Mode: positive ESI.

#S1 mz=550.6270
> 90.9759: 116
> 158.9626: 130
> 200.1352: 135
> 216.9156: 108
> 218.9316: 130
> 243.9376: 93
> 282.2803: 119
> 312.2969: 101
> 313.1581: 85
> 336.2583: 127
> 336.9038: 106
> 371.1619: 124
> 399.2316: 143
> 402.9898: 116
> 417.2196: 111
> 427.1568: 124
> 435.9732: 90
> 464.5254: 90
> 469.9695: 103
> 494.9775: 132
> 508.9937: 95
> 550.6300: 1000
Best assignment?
Tentative composition C38H80N+. A better scan would help confirm this. Some main peaks are unassigned, so the spectrum may be mixed. Elutes at 781 s.

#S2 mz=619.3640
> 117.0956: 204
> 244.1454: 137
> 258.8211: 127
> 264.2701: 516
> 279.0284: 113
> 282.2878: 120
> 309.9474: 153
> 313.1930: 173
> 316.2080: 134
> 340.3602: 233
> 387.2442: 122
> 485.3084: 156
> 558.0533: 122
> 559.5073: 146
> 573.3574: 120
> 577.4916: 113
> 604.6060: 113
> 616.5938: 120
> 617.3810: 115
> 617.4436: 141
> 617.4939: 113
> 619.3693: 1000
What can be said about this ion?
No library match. Formula: undetermined. Precursor loses CH2O2 to 573.3574. Elutes at 710 s.

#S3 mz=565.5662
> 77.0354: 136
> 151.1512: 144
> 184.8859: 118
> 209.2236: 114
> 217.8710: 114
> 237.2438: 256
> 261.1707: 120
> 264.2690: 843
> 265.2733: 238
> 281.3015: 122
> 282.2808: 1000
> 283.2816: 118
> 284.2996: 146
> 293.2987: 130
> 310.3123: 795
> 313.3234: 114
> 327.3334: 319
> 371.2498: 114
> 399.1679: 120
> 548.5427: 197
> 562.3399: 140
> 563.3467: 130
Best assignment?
Tentative composition C36H73N2O2+. Confidence 0.57. Elutes at 680 s.
Peak assignments: 264.2690 C18H34N+ | 282.2808 C18H36NO+ | 310.3123 C20H40NO+ | 313.3234 C19H41N2O+ | 548.5427 C36H70NO2+ (NH3 lost)
Candidates for C36H72N2O2 [M+H]+, with the chance of each: N-[2-(hexadecanoylamino)ethyl]octadecanamide, CCCCCCCCCCCCCCCCCC(=O)NCCNC(=O)CCCCCCCCCCCCCCC: 0.19 | N-[4-(hexadecanoylamino)butyl]hexadecanamide, CCCCCCCCCCCCCCCC(=O)NCCCCNC(=O)CCCCCCCCCCCCCCC: 0.09 | something else: 0.72

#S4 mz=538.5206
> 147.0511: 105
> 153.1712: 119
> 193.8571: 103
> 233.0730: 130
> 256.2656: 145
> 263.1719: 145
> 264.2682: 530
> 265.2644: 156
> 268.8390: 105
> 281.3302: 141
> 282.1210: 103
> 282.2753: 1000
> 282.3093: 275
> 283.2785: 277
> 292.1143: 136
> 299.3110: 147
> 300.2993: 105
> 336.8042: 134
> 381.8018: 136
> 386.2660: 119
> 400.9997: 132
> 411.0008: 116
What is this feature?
Tentative composition C34H68NO3+. Some main peaks are unassigned, so the spectrum may be mixed. Elutes at 702 s.

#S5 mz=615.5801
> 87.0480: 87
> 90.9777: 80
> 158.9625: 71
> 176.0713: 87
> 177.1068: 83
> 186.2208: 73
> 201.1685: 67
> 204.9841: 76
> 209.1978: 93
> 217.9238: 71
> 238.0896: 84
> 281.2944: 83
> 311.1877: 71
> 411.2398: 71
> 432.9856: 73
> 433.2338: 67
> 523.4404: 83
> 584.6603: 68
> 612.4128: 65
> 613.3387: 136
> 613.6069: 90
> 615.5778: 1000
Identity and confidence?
Tentative composition C38H76N2NaO2+. Another ion of the same compound would help confirm this. Elutes at 787 s.

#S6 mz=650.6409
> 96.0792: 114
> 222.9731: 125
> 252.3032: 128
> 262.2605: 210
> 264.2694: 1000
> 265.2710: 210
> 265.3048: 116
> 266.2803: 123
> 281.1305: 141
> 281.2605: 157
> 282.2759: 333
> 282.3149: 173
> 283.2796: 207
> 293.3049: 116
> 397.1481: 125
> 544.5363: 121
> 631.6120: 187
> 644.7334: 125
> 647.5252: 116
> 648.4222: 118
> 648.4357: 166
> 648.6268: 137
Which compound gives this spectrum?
Likely the lipid Cer 42:1;O2 (C42H83NO3, [M+H]+). Some main peaks are unassigned, so the spectrum may be mixed. Elutes at 682 s.

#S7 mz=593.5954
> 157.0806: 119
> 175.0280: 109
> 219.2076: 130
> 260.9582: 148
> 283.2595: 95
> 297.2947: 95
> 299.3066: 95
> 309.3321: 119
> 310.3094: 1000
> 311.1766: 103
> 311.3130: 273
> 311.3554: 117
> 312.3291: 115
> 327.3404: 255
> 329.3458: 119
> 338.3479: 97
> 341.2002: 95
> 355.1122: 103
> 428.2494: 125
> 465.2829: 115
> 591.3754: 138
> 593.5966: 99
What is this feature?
C38H77N2O2+; most likely C38H76N2O2 as [M+H]+. No structure assigned. Elutes at 777 s.

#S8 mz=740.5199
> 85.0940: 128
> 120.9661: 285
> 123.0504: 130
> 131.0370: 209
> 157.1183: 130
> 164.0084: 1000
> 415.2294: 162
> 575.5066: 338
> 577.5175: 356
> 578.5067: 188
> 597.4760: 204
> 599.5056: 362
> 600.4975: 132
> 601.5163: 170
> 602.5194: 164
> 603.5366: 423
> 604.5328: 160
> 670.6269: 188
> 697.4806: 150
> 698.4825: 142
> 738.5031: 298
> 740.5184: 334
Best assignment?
Tentative composition C39H76NNaO8P+. A better scan would help confirm this. Confidence 0.72. Elutes at 788 s.
Peak assignments: 164.0084 C2H8NNaO4P+ | 575.5066 C37H67O4+ | 601.5163 C37H70NaO4+ | 602.5194 C38H68NO4+ | 697.4806 C37H71NaO8P+ (C2H5N lost) | 740.5184 C39H76NNaO8P+ precursor

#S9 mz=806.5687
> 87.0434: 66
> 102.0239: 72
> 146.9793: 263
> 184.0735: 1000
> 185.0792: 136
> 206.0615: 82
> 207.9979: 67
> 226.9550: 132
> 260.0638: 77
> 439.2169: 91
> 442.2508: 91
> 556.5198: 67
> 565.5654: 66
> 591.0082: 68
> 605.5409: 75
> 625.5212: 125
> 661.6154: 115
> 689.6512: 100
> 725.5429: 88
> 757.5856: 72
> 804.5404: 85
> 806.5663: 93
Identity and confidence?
C46H81NO8P+; most likely C46H80NO8P as [M+H]+. No structure assigned. Likely class: Glycerophospholipids. Confidence 0.81. Elutes at 791 s.
Peak assignments: 87.0434 C4H7O2+ | 184.0735 C5H15NO4P+ | 206.0615 C14H8NO+ | 661.6154 C43H81O4+ | 725.5429 C42H78O7P+ (C4H3NO lost) | 806.5663 C46H81NO8P+ precursor

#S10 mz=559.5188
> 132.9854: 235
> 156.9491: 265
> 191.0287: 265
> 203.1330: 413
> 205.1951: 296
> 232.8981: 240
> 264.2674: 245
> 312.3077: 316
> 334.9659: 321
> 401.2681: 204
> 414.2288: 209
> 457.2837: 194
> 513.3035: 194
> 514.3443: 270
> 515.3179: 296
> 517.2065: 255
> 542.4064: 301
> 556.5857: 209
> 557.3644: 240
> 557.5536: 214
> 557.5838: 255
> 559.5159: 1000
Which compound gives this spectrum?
Tentative composition C34H68N2NaO2+. Another ion of the same compound would help confirm this. Elutes at 692 s.

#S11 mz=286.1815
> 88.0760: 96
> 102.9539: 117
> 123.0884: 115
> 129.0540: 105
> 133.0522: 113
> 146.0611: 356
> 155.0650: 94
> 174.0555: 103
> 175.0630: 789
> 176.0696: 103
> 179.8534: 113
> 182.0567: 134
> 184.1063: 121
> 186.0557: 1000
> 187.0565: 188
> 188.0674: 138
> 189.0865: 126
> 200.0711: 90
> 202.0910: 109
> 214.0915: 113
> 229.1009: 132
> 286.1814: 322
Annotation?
C18H24NO2+; most likely C18H23NO2 as [M+H]+. No structure assigned. Confidence 0.79. Elutes at 730 s.
Peak assignments: 88.0760 C4H10NO+ | 146.0611 C9H8NO+ | 174.0555 C10H8NO2+ | 176.0696 C10H10NO2+ | 186.0557 C11H8NO2+ | 200.0711 C12H10NO2+ (C6H14 lost) | 286.1814 C18H24NO2+ precursor
Candidates for C18H23NO2 [M+H]+, with the chance of each: 1-hydroxy-2-(non-1-en-1-yl)quinolin-4-one, CCCCCCCC=Cc1cc(=O)c2ccccc2n1O: 0.15 | 1-hydroxy-2-[(E)-non-2-enyl]quinolin-4-one, CCCCCCC=CCc1cc(=O)c2ccccc2n1O: 0.07 | something else: 0.78

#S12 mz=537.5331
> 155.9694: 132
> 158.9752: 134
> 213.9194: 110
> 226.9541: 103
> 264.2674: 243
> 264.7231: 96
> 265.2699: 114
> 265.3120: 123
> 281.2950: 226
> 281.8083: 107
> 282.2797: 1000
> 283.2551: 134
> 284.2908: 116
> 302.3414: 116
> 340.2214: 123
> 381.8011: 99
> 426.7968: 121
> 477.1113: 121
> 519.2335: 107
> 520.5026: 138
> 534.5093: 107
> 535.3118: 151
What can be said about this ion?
Tentative composition C34H69N2O2+. The call may need more than this one scan. Elutes at 730 s.

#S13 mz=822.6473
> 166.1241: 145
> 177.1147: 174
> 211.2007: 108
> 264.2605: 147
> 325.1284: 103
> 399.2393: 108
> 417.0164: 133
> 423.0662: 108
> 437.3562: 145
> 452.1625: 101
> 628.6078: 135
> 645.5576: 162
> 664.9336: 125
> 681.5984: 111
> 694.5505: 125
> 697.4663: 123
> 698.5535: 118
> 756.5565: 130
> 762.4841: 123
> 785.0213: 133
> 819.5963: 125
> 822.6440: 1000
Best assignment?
Tentative composition C46H89NNaO9+. Another ion of the same compound would help confirm this. Elutes at 716 s.

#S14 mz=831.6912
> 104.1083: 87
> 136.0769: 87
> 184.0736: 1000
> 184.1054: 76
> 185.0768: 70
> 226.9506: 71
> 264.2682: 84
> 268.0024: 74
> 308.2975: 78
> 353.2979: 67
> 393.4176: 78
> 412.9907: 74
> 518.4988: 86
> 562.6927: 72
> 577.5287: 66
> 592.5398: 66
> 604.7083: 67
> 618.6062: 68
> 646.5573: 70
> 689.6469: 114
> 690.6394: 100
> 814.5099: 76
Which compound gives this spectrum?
A weak lead: SM 42:1;O3, C47H95N2O7P, [M+H]+. Confidence 0.57. Elutes at 801 s.
Peak assignments: 104.1083 C5H14NO+ | 136.0769 C8H10NO+ | 184.0736 C5H15NO4P+ | 264.2682 C18H34N+ | 308.2975 C20H38NO+ | 393.4176 C26H53N2+ | 592.5398 C34H75NO4P+ | 690.6394 C44H84NO4+

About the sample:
Mass spectrometer: maXis
Preparation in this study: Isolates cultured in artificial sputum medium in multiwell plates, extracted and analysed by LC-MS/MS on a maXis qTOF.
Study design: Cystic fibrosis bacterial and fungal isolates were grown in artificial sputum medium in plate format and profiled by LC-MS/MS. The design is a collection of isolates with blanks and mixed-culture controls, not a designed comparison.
Run type: pooled QC
Study: CF Strains ASM Media
Tags: Cystic Fibrosis, isolates, pathogen
